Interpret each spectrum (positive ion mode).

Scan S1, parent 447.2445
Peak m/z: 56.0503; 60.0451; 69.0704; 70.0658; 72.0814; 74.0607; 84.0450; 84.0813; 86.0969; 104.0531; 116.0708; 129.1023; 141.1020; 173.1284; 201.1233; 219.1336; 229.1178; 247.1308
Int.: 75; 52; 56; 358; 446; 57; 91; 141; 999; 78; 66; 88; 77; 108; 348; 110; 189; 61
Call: C19H35N4O8+; most likely C19H34N4O8 as [M+H]+. No structure assigned. Confidence 0.82. Energy setting: 27.5.
Peak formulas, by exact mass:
  m/z 229.1178 C10H17N2O4+
  m/z 219.1336 C9H19N2O4+
  m/z 201.1233 C9H17N2O3+
  m/z 173.1284 C8H17N2O2+
  m/z 141.1020 C7H13N2O+
  m/z 129.1023 C6H13N2O+
  m/z 116.0708 C5H10NO2+
  m/z 86.0969 C5H12N+
  m/z 84.0813 C5H10N+
  m/z 84.0450 C4H6NO+
  m/z 74.0607 C3H8NO+
  m/z 72.0814 C4H10N+
  m/z 70.0658 C4H8N+
  m/z 69.0704 C5H9+
  m/z 60.0451 C2H6NO+
  m/z 56.0503 C3H6N+

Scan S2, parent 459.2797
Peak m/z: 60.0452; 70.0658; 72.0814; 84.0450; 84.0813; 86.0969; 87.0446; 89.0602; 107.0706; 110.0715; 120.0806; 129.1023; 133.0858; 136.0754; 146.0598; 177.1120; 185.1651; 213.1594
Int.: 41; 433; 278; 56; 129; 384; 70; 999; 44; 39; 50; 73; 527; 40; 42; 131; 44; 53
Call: Small ions: 133.0858 C6H13O3+, 129.1023 C6H13N2O+, 89.0602 C4H9O2+, 87.0446 C4H7O2+, 86.0969 C5H12N+, 84.0813 C5H10N+, 84.0450 C4H6NO+, 72.0814 C4H10N+. Possible markers: 133.0858 (polyethylene glycol unit), 89.0602 (polyethylene glycol unit), 86.0969 (leucine or isoleucine immonium). Energy setting: 27.5.

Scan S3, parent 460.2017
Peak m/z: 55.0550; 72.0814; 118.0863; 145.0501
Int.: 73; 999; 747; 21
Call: Small ions: 118.0863 C5H12NO2+, 72.0814 C4H10N+. Ranked ion formulas (unconfirmed): C17H34NO13+, score 0.87. Energy setting: 27.5.

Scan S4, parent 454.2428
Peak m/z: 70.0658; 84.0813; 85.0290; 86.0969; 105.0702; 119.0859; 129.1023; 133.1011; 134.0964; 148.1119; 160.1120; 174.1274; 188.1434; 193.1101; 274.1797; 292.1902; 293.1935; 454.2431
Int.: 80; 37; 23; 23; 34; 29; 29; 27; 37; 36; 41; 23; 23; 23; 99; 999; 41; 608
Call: C23H36NO8+; most likely C23H35NO8 as [M+H]+. No structure assigned. Confidence 0.78. Energy setting: 27.5.
Peak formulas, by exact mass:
  m/z 454.2431 precursor
  m/z 292.1902 C17H26NO3+
  m/z 274.1797 C17H24NO2+
  m/z 160.1120 C11H14N+
  m/z 70.0658 C4H8N+

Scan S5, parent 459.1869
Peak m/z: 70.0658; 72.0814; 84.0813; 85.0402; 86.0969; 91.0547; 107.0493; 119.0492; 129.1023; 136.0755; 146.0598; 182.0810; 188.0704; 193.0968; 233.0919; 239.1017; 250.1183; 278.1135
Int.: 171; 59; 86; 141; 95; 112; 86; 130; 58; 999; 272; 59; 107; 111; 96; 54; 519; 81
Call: Tentatively Asn-Tyr-Tyr, NC(=O)CC(N)C(=O)NC(Cc1ccc(O)cc1)C(=O)NC(Cc1ccc(O)cc1)C(=O)O or a related isomer (C22H26N4O7, [M+H]+). Class: Polypeptides. Confidence 0.66. Energy setting: 27.5.
Peak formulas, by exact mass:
  m/z 278.1135 C13H16N3O4+
  m/z 250.1183 C12H16N3O3+
  m/z 233.0919 C12H13N2O3+
  m/z 193.0968 C10H13N2O2+
  m/z 188.0704 C11H10NO2+
  m/z 182.0810 C9H12NO3+
  m/z 146.0598 C9H8NO+
  m/z 136.0755 C8H10NO+
  m/z 129.1023 C6H13N2O+
  m/z 119.0492 C8H7O+
  m/z 107.0493 C7H7O+
  m/z 91.0547 C7H7+
  m/z 86.0969 C5H12N+
  m/z 85.0402 C3H5N2O+
  m/z 84.0813 C5H10N+
  m/z 72.0814 C4H10N+
  m/z 70.0658 C4H8N+
Ranked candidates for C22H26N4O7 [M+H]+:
  0.66 Asn-Tyr-Tyr, NC(=O)CC(N)C(=O)NC(Cc1ccc(O)cc1)C(=O)NC(Cc1ccc(O)cc1)C(=O)O
  0.34 something else

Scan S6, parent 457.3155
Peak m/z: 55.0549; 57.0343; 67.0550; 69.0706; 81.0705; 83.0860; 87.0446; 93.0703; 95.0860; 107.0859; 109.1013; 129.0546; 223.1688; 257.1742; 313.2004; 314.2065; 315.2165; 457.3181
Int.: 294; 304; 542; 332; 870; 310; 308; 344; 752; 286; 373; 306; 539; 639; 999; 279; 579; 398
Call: Ranked ion formulas (unconfirmed): C25H45O7+, score 0.68. If right, neutral C25H44O7, [M+H]+. If C25H45O7+: main product ions: 315.2165 C17H31O5+, 313.2004 C17H29O5+, 257.1742 C14H25O4+, 223.1688 C14H23O2+, 129.0546 C6H9O3+, 109.1013 C8H13+, 107.0859 C8H11+, 95.0860 C7H11+, 93.0703 C7H9+, 87.0446 C4H7O2+, 83.0860 C6H11+, 81.0705 C6H9+, 69.0706 C5H9+, 67.0550 C5H7+, 57.0343 C3H5O+, 55.0549 C4H7+. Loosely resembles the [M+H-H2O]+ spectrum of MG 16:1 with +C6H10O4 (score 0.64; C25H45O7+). Energy setting: 27.5.

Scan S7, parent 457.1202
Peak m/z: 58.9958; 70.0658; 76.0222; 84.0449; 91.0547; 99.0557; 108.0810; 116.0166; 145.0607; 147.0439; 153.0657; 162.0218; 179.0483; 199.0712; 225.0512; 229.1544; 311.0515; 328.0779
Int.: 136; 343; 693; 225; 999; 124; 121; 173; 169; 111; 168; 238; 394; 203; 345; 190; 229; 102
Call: [M+H]+ of C18H24N4O6S2; probably NC(CCC(=O)NC(CSC(=S)NCc1ccccc1)C(=O)NCC(=O)O)C(=O)O or a near isomer. Class: Carboxylic acids and derivatives. Confidence 0.71. Energy setting: 27.5.
Peak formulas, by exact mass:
  m/z 328.0779 C13H18N3O3S2+
  m/z 311.0515 C13H15N2O3S2+
  m/z 229.1544 C11H21N2O3+
  m/z 199.0712 C8H11N2O4+
  m/z 179.0483 C5H11N2O3S+
  m/z 162.0218 C5H8NO3S+
  m/z 153.0657 C7H9N2O2+
  m/z 147.0439 C9H7O2+
  m/z 145.0607 C5H9N2O3+
  m/z 116.0166 C4H6NOS+
  m/z 108.0810 C7H10N+
  m/z 99.0557 C4H7N2O+
  m/z 91.0547 C7H7+
  m/z 84.0449 C4H6NO+
  m/z 76.0222 C2H6NS+
  m/z 70.0658 C4H8N+
  m/z 58.9958 C2H3S+
Ranked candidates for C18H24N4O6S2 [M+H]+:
  0.71 NC(CCC(=O)NC(CSC(=S)NCc1ccccc1)C(=O)NCC(=O)O)C(=O)O
  0.29 something else

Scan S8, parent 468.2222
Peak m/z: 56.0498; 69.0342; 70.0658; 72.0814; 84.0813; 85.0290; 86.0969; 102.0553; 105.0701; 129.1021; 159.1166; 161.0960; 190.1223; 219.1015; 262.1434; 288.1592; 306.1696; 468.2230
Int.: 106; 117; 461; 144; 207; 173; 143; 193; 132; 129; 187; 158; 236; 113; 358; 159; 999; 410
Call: Ion formula probably C23H34NO9+. Confidence 0.76. Energy setting: 27.5.
Peak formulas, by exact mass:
  m/z 468.2230 precursor
  m/z 306.1696 C17H24NO4+
  m/z 288.1592 C17H22NO3+
  m/z 262.1434 C15H20NO3+
  m/z 219.1015 C13H15O3+
  m/z 190.1223 C12H16NO+
  m/z 161.0960 C11H13O+
  m/z 159.1166 C12H15+
  m/z 105.0701 C8H9+
  m/z 102.0553 C4H8NO2+
  m/z 86.0969 C5H12N+
  m/z 85.0290 C4H5O2+
  m/z 84.0813 C5H10N+
  m/z 72.0814 C4H10N+
  m/z 70.0658 C4H8N+
  m/z 69.0342 C4H5O+
  m/z 56.0498 C3H6N+

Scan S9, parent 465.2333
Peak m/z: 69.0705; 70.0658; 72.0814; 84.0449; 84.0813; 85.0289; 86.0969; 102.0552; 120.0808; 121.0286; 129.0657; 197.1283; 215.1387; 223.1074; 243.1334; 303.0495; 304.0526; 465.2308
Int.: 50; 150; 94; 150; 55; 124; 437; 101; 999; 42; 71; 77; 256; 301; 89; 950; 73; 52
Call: Ion formula probably C22H33N4O7+. Confidence 0.53. Energy setting: 27.5.
Peak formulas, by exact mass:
  m/z 465.2308 precursor
  m/z 243.1334 C11H19N2O4+
  m/z 223.1074 C11H15N2O3+
  m/z 215.1387 C10H19N2O3+
  m/z 197.1283 C10H17N2O2+
  m/z 129.0657 C5H9N2O2+
  m/z 121.0286 C7H5O2+
  m/z 120.0808 C8H10N+
  m/z 102.0552 C4H8NO2+
  m/z 86.0969 C5H12N+
  m/z 85.0289 C4H5O2+
  m/z 84.0813 C5H10N+
  m/z 84.0449 C4H6NO+
  m/z 72.0814 C4H10N+
  m/z 70.0658 C4H8N+
  m/z 69.0705 C5H9+

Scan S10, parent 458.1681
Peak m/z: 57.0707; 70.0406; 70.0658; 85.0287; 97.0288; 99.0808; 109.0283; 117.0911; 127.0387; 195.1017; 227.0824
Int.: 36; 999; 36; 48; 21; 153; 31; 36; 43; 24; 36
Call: Tentatively CC(C)(C)C(OC1OC(CO)C(O)C(O)C1O)C(Oc1ccc(Cl)cc1)n1cncn1 or a related isomer (C20H28ClN3O7, [M+H]+). Confidence 0.50. Energy setting: 27.5.
Peak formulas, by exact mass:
  m/z 127.0387 C6H7O3+
  m/z 99.0808 C6H11O+
  m/z 85.0287 C4H5O2+
Ranked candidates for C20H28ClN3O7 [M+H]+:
  0.39 CC(C)(C)C(OC1OC(CO)C(O)C(O)C1O)C(Oc1ccc(Cl)cc1)n1cncn1
  0.61 something else

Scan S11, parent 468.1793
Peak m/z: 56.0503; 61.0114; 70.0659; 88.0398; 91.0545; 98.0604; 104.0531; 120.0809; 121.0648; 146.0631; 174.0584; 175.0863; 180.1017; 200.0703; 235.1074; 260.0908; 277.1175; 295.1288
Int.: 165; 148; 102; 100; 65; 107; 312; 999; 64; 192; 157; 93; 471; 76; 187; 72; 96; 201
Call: C21H30N3O7S+; most likely C21H29N3O7S as [M+H]+. No structure assigned. Confidence 0.80. Energy setting: 27.5.
Peak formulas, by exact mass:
  m/z 295.1288 C14H19N2O5+
  m/z 260.0908 C6H18N3O6S+
  m/z 235.1074 C12H15N2O3+
  m/z 180.1017 C10H14NO2+
  m/z 175.0863 C10H11N2O+
  m/z 174.0584 C7H12NO2S+
  m/z 146.0631 C6H12NOS+
  m/z 121.0648 C8H9O+
  m/z 120.0809 C8H10N+
  m/z 104.0531 C4H10NS+
  m/z 98.0604 C5H8NO+
  m/z 91.0545 C7H7+
  m/z 88.0398 C3H6NO2+
  m/z 70.0659 C4H8N+
  m/z 61.0114 C2H5S+
  m/z 56.0503 C3H6N+

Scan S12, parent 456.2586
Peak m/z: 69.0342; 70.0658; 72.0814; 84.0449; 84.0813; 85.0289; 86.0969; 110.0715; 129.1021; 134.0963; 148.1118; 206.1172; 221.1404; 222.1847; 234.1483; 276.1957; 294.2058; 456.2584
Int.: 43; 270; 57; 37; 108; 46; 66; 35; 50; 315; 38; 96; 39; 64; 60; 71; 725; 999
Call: Ion formula probably C23H38NO8+. Confidence 0.70. Energy setting: 27.5.
Peak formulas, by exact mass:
  m/z 456.2584 precursor
  m/z 294.2058 C17H28NO3+
  m/z 276.1957 C17H26NO2+
  m/z 234.1483 C14H20NO2+
  m/z 222.1847 C14H24NO+
  m/z 206.1172 C12H16NO2+
  m/z 148.1118 C10H14N+
  m/z 134.0963 C9H12N+
  m/z 86.0969 C5H12N+
  m/z 85.0289 C4H5O2+
  m/z 84.0813 C5H10N+
  m/z 84.0449 C4H6NO+
  m/z 72.0814 C4H10N+
  m/z 70.0658 C4H8N+
  m/z 69.0342 C4H5O+

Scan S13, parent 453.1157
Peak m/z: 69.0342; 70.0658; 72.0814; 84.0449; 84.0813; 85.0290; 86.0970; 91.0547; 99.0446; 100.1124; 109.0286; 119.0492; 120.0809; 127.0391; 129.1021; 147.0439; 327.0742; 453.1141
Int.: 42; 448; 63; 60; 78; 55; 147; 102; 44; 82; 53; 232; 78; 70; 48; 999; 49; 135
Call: Small ions: 127.0391 C6H7O3+, 120.0809 C8H10N+, 109.0286 C6H5O2+, 100.1124 C6H14N+, 91.0547 C7H7+, 86.0970 C5H12N+, 85.0290 C4H5O2+, 84.0813 C5H10N+, 84.0449 C4H6NO+, 72.0814 C4H10N+. Energy setting: 27.5.

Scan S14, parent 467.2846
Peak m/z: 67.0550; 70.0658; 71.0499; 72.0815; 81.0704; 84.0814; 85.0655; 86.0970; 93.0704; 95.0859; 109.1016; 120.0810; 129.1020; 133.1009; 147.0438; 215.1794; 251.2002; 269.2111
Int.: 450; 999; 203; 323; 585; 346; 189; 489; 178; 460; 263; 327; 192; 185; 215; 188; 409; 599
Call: Small ions: 133.1009 C10H13+, 129.1020 C6H13N2O+, 120.0810 C8H10N+, 109.1016 C8H13+, 95.0859 C7H11+, 93.0704 C7H9+, 86.0970 C5H12N+, 85.0655 C5H9O+, 84.0814 C5H10N+, 81.0704 C6H9+. Possible markers: 120.0810 (phenylalanine immonium), 86.0970 (leucine or isoleucine immonium), 84.0814 (lysine or pipecolate immonium). Energy setting: 27.5.

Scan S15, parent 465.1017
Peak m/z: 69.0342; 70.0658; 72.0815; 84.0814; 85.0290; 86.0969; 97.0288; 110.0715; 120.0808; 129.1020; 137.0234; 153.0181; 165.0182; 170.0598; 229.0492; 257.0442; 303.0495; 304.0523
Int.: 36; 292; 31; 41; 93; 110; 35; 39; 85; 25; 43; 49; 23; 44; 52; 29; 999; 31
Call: Neutral losses: C6H10O5 to 303.0495. Small ions: 120.0808 C8H10N+, 86.0969 C5H12N+, 85.0290 C4H5O2+. Energy setting: 27.5.

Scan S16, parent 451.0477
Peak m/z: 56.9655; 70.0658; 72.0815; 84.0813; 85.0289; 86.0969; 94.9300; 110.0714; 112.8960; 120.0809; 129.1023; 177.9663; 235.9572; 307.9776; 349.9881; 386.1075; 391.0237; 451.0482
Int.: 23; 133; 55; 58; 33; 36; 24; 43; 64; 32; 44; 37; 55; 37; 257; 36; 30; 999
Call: Small ions: 129.1023 C6H13N2O+, 120.0809 C8H10N+, 110.0714 C5H8N3+, 86.0969 C5H12N+, 85.0289 C4H5O2+, 84.0813 C5H10N+. Possible markers: 110.0714 (histidine immonium), 84.0813 (lysine or pipecolate immonium). Energy setting: 27.5.

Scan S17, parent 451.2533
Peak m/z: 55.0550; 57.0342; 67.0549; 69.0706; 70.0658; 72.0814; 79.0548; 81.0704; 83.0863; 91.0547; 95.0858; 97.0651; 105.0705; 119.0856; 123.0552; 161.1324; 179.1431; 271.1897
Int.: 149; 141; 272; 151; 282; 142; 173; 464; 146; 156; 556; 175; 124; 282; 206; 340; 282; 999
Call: Neutral losses: C6H12O6 to 271.1897. Small ions: 161.1324 C12H17+, 123.0552 C6H7N2O+, 119.0856 C9H11+, 105.0705 C8H9+, 97.0651 C6H9O+, 95.0858 C7H11+, 91.0547 C7H7+, 81.0704 C6H9+, 79.0548 C6H7+, 72.0814 C4H10N+, 70.0658 C4H8N+, 67.0549 C5H7+. Possible markers: 91.0547 (benzyl or tropylium), 70.0658 (proline immonium). Energy setting: 27.5.

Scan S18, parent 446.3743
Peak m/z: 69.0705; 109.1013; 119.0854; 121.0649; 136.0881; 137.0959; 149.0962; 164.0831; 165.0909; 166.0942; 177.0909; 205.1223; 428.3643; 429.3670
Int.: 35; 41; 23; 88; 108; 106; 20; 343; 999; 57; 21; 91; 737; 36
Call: Neutral losses: H2O to 428.3643. Ranked ion formulas (unconfirmed): C27H48N3O2+, score 0.85. If right, neutral C27H47N3O2, [M+H]+. If C27H48N3O2+: assigned ions: 428.3643 C27H46N3O+, 205.1223 C13H17O2+, 165.0909 C10H13O2+, 137.0959 C9H13O+, 121.0649 C8H9O+, 109.1013 C8H13+. Energy setting: 27.5.

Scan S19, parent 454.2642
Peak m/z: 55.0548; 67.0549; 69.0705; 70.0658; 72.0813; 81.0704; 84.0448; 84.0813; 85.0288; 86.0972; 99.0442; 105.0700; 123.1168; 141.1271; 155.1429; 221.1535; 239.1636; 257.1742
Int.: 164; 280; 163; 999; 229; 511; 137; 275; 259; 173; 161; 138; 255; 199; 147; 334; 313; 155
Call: Ion formula probably C20H40NO10+. Confidence 0.53. Energy setting: 27.5.
Peak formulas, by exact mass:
  m/z 257.1742 C14H25O4+
  m/z 239.1636 C14H23O3+
  m/z 221.1535 C14H21O2+
  m/z 155.1429 C10H19O+
  m/z 141.1271 C9H17O+
  m/z 123.1168 C9H15+
  m/z 105.0700 C8H9+
  m/z 99.0442 C5H7O2+
  m/z 85.0288 C4H5O2+
  m/z 81.0704 C6H9+
  m/z 69.0705 C5H9+
  m/z 67.0549 C5H7+
  m/z 55.0548 C4H7+

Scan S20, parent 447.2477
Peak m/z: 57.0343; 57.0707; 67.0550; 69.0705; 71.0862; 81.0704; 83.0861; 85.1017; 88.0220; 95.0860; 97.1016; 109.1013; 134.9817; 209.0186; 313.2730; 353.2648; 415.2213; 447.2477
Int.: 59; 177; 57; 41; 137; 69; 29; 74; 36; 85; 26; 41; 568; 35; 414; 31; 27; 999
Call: Tentatively CCCCCCCCCCCCCCCC(=O)OCC(O)COP(=O)(O)OC or a related isomer (C20H41O7P, [M+Na]+). Class: Glycerophospholipids. Confidence 0.51. Energy setting: 27.5.
Peak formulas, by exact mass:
  m/z 447.2477 precursor
  m/z 415.2213 C19H37NaO6P+ (CH4O lost)
  m/z 313.2730 C19H37O3+
  m/z 209.0186 C4H11NaO6P+
  m/z 134.9817 CH5NaO4P+
  m/z 109.1013 C8H13+
  m/z 97.1016 C7H13+
  m/z 95.0860 C7H11+
  m/z 85.1017 C6H13+
  m/z 83.0861 C6H11+
  m/z 81.0704 C6H9+
  m/z 71.0862 C5H11+
  m/z 69.0705 C5H9+
  m/z 67.0550 C5H7+
  m/z 57.0707 C4H9+
  m/z 57.0343 C3H5O+
Ranked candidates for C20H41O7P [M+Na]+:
  0.51 CCCCCCCCCCCCCCCC(=O)OCC(O)COP(=O)(O)OC
  0.05 CCCCCCCCCCCCCCCC(=O)OC(CO)COP(=O)(O)OC (in silico)
  0.44 something else

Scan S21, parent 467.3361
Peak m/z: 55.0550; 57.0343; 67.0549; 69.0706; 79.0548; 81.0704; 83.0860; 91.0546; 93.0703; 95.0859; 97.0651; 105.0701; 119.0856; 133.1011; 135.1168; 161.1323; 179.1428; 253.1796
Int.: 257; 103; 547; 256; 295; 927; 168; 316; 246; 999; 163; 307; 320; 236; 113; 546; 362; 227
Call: Ion formula probably C27H47O6+. Confidence 0.69. Energy setting: 27.5.
Peak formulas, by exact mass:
  m/z 253.1796 C15H25O3+
  m/z 179.1428 C12H19O+
  m/z 161.1323 C12H17+
  m/z 135.1168 C10H15+
  m/z 133.1011 C10H13+
  m/z 119.0856 C9H11+
  m/z 105.0701 C8H9+
  m/z 97.0651 C6H9O+
  m/z 95.0859 C7H11+
  m/z 93.0703 C7H9+
  m/z 91.0546 C7H7+
  m/z 83.0860 C6H11+
  m/z 81.0704 C6H9+
  m/z 79.0548 C6H7+
  m/z 69.0706 C5H9+
  m/z 67.0549 C5H7+
  m/z 57.0343 C3H5O+
  m/z 55.0550 C4H7+

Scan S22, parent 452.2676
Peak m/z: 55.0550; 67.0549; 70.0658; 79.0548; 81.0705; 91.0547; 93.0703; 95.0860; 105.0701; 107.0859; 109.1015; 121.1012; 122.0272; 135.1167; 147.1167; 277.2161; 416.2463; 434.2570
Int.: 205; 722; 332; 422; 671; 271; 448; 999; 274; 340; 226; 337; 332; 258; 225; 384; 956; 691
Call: Small ions: 147.1167 C11H15+, 135.1167 C10H15+, 121.1012 C9H13+, 109.1015 C8H13+, 107.0859 C8H11+, 105.0701 C8H9+, 95.0860 C7H11+, 93.0703 C7H9+, 91.0547 C7H7+, 81.0705 C6H9+, 79.0548 C6H7+. Possible markers: 91.0547 (benzyl or tropylium). Energy setting: 27.5.

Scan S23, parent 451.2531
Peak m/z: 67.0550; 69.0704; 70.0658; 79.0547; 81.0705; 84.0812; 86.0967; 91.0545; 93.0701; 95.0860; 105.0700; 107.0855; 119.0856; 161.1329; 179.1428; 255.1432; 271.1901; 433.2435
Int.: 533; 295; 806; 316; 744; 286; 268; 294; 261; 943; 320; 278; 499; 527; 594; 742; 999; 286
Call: Neutral losses: H2O to 433.2435, C6H12O6 to 271.1901. Small ions: 161.1329 C12H17+, 119.0856 C9H11+, 107.0855 C8H11+, 105.0700 C8H9+, 95.0860 C7H11+, 93.0701 C7H9+, 91.0545 C7H7+, 86.0967 C5H12N+, 84.0812 C5H10N+, 81.0705 C6H9+, 79.0547 C6H7+, 70.0658 C4H8N+, 69.0704 C5H9+. Possible markers: 91.0545 (benzyl or tropylium), 86.0967 (leucine or isoleucine immonium), 84.0812 (lysine or pipecolate immonium). Ranked ion formulas (unconfirmed): C22H35N4O6+, score 0.11. Energy setting: 27.5.

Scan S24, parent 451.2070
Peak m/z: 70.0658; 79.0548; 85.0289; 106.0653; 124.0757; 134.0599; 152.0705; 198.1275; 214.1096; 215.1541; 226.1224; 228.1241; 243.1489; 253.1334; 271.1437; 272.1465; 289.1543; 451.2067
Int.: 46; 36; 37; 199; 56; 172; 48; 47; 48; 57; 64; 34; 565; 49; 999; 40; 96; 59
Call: C22H31N2O8+; most likely C22H30N2O8 as [M+H]+. No structure assigned. Confidence 0.71. Energy setting: 27.5.
Peak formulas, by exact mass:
  m/z 451.2067 precursor
  m/z 289.1543 C16H21N2O3+
  m/z 271.1437 C16H19N2O2+
  m/z 253.1334 C16H17N2O+
  m/z 243.1489 C15H19N2O+
  m/z 226.1224 C15H16NO+
  m/z 215.1541 C14H19N2+
  m/z 198.1275 C14H16N+
  m/z 152.0705 C8H10NO2+
  m/z 134.0599 C8H8NO+
  m/z 124.0757 C7H10NO+
  m/z 106.0653 C7H8N+
  m/z 70.0658 C4H8N+

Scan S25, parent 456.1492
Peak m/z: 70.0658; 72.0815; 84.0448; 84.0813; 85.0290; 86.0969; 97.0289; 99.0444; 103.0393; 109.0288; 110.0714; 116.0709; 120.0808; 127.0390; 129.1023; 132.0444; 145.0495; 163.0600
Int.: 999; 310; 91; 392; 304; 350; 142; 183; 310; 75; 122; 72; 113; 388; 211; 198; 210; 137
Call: Ion formula probably C20H26NO11+. Confidence 0.78. Energy setting: 27.5.
Peak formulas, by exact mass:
  m/z 163.0600 C6H11O5+
  m/z 145.0495 C6H9O4+
  m/z 132.0444 C8H6NO+
  m/z 127.0390 C6H7O3+
  m/z 120.0808 C8H10N+
  m/z 116.0709 C5H10NO2+
  m/z 109.0288 C6H5O2+
  m/z 103.0393 C4H7O3+
  m/z 99.0444 C5H7O2+
  m/z 97.0289 C5H5O2+
  m/z 86.0969 C5H12N+
  m/z 85.0290 C4H5O2+
  m/z 84.0813 C5H10N+
  m/z 84.0448 C4H6NO+
  m/z 72.0815 C4H10N+
  m/z 70.0658 C4H8N+

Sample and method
Species named by the depositors: Polygonatum cyrtonema
Mass spectrometer: Q Exactive
Project: Reference metabolome of Polygonatum cyrtonema, several tissues, redundant spectra removed
